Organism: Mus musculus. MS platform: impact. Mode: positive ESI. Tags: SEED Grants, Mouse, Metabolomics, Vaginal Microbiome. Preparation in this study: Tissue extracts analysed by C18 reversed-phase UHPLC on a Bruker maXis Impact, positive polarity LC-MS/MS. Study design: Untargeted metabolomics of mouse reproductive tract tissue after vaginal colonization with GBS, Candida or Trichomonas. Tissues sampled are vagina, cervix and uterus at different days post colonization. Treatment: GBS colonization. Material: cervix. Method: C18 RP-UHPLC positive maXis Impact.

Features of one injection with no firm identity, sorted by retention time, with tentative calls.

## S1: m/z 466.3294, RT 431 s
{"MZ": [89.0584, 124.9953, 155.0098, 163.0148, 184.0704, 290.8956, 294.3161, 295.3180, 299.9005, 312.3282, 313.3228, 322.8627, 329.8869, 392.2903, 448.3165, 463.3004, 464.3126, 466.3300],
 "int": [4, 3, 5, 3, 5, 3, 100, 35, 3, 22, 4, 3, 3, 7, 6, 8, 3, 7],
 "assignment": ["", "", "C3H8O5P+", "", "", "", "C20H40N+", "", "", "", "", "", "", "", "", "", "", "C23H49NO6P+ (precursor)"]}
Which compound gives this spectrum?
Likely the lipid LPE O-18:1 (C23H48NO6P, [M+H]+). A better scan would help confirm this.

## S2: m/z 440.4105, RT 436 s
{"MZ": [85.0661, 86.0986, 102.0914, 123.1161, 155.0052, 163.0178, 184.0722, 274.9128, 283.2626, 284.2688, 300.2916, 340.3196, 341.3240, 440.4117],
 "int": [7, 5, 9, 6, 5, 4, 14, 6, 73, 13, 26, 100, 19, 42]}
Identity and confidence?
Composition C27H54NO3+; not identified further. A better scan would help confirm this.

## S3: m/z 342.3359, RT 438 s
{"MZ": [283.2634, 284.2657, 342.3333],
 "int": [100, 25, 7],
 "assignment": ["C18H35O2+", "", "C21H44NO2+ (precursor)"]}
Which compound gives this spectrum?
[M]+ of C21H44NO2; probably hexadecanoylcholine, CCCCCCCCCCCCCCCC(=O)OCC[N+](C)(C)C or a near isomer.
Ranked candidates for C21H44NO2 [M]+: hexadecanoylcholine, CCCCCCCCCCCCCCCC(=O)OCC[N+](C)(C)C (73%); other (27%)

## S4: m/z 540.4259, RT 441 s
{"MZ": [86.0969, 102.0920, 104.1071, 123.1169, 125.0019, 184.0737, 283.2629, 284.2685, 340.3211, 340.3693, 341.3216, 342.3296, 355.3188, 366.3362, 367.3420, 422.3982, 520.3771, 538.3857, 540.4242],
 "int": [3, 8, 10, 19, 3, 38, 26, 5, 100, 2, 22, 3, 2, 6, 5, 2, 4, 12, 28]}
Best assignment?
No confident match or formula.

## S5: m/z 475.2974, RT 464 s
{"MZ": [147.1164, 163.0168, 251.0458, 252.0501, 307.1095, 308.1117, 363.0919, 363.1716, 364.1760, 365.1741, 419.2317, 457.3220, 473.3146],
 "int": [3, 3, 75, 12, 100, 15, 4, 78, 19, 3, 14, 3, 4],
 "assignment": ["", "", "", "", "C16H20O4P+", "", "", "C20H28O4P+", "", "", "", "", ""]}
Annotation?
Tentatively bis(2,4-ditert-butylphenyl) hydrogen phosphate, CC(C)(C)c1ccc(OP(=O)(O)Oc2ccc(C(C)(C)C)cc2C(C)(C)C)c(C(C)(C)C)c1 (C28H43O4P, [M+H]+). A better scan would help confirm this.
Ranked candidates for C28H43O4P [M+H]+: bis(2,4-ditert-butylphenyl) hydrogen phosphate, CC(C)(C)c1ccc(OP(=O)(O)Oc2ccc(C(C)(C)C)cc2C(C)(C)C)c(C(C)(C)C)c1 (64%); other (36%)

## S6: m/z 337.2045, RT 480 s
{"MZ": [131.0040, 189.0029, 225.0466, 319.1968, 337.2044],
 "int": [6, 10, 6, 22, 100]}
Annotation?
Ion formula probably C19H30ClN2O+. A better scan would help confirm this.

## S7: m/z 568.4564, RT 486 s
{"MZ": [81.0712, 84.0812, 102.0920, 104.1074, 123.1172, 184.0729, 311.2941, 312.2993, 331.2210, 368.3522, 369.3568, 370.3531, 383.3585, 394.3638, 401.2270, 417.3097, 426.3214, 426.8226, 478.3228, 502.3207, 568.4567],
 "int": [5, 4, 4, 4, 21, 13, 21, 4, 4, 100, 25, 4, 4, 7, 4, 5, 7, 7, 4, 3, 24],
 "assignment": ["", "C5H10N+", "", "", "C9H15+", "C9H12O4+•", "C20H39O2+", "", "", "C23H46NO2+", "", "", "", "", "", "", "C24H44NO5+", "", "", "", "C33H62NO6+ (precursor)"]}
Identity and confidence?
C33H62NO6+; most likely C33H61NO6 as [M+H]+. No structure assigned.
Ranked candidates for C33H61NO6 [M+H]+: CCCCCCCCCCCCCCCCCC(=O)OCCN1C(C)(C)CC(OC(=O)CCC(=O)O)CC1(C)C (in silico) (21%); other (79%)

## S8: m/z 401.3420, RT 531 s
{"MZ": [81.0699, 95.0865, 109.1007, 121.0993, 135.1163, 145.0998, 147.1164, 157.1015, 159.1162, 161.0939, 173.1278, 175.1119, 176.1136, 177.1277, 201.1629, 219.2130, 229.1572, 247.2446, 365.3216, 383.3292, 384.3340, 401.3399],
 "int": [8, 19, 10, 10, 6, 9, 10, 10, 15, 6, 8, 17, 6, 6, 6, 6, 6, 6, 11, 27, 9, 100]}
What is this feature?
Composition C27H45O2+; not identified further. A better scan would help confirm this.

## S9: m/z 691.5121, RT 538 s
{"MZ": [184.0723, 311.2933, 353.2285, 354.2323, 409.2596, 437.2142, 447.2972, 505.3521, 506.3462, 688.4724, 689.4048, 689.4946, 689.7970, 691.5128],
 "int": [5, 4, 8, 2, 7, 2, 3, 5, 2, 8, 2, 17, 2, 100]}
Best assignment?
C39H72NaO8+; most likely C39H72O8 as [M+Na]+. No structure assigned.

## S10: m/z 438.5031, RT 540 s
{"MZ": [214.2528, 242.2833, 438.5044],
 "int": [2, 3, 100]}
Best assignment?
Composition C30H64N+; not identified further. A better scan would help confirm this.

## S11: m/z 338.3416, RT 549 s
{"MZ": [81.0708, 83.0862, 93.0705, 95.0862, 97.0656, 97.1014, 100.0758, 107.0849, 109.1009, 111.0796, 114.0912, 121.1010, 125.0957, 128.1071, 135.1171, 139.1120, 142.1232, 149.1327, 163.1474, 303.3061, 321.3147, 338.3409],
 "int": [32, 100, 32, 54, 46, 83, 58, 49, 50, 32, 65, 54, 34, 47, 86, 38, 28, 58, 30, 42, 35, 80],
 "assignment": ["C6H9+", "C6H11+", "C7H9+", "C7H11+", "C6H9O+", "C7H13+", "C5H10NO+", "C8H11+", "C8H13+", "", "C6H12NO+", "C9H13+", "C8H13O+", "C7H14NO+", "C10H15+", "C9H15O+", "C8H16NO+", "C11H17+", "", "C22H39+", "C22H41O+", "C22H44NO+ (precursor)"]}
What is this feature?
C22H44NO+; most likely C22H43NO as [M+H]+. No structure assigned. Likely class: Fatty Acyls.

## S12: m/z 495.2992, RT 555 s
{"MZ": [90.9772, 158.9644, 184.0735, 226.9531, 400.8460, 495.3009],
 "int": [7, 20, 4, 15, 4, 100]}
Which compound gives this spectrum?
Composition C29H45NaO3P+; not identified further. Another ion of the same compound would help confirm this.

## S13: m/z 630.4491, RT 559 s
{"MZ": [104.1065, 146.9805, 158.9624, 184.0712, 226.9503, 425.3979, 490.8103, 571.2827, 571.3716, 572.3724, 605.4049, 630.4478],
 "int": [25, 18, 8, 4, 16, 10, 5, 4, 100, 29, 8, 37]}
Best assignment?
Composition C32H66NNaO7P+; not identified further.

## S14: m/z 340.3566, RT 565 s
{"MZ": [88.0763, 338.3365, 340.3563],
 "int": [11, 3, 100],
 "assignment": ["C4H10NO+", "", "C22H46NO+ (precursor)"]}
Which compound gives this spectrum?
C22H46NO+; most likely C22H45NO as [M+H]+. No structure assigned. A better scan would help confirm this.
Ranked candidates for C22H45NO [M+H]+: N-octadecylbutanamide, CCCCCCCCCCCCCCCCCCNC(=O)CCC (32%); 4-octadecylmorpholine, CCCCCCCCCCCCCCCCCCN1CCOCC1 (4%); Docosanamide, CCCCCCCCCCCCCCCCCCCCCC(N)=O (3%); 2-methyl-N-octadecylpropanamide, CCCCCCCCCCCCCCCCCCNC(=O)C(C)C (3%); other (58%)

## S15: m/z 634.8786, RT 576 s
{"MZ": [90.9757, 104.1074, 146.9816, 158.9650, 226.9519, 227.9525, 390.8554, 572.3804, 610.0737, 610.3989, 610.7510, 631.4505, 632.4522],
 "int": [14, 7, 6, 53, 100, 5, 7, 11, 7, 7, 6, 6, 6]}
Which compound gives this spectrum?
Reads as inorganic or metal-containing ion.

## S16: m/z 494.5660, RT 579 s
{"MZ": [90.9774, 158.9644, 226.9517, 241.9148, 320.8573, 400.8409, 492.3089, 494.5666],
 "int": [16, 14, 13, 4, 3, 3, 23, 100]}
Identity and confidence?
Reads as inorganic or metal-containing ion.

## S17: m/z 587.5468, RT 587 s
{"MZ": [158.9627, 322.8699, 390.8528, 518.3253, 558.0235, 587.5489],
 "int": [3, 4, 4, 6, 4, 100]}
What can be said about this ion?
Reads as inorganic or metal-containing ion. A better scan would help confirm this.

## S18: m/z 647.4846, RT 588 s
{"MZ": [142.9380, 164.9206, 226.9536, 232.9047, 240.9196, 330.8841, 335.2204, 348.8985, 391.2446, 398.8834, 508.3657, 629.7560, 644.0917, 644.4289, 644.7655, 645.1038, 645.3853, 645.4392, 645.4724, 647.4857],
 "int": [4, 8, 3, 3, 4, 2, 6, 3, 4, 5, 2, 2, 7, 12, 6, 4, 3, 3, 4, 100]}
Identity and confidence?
Ion formula probably C37H68NaO7+. A better scan would help confirm this.

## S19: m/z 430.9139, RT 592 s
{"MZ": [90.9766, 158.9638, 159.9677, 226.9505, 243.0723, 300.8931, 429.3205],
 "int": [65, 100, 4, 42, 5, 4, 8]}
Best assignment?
Reads as salt cluster ion (C6H6O12Na7+).

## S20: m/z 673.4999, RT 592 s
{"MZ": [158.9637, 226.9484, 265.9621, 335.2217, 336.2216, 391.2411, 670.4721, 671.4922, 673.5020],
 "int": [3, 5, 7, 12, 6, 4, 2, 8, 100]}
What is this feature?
Ion formula probably C39H70NaO7+. A better scan would help confirm this.

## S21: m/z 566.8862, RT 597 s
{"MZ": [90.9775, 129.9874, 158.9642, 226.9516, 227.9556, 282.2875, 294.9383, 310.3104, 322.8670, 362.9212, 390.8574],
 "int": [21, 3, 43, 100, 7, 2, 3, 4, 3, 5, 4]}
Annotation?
Reads as inorganic or metal-containing ion.

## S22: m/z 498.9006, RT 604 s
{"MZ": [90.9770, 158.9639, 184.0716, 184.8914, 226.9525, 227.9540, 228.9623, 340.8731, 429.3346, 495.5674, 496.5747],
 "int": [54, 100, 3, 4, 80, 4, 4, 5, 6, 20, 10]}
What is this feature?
Reads as salt cluster ion (C7H3O10F6Na6+).
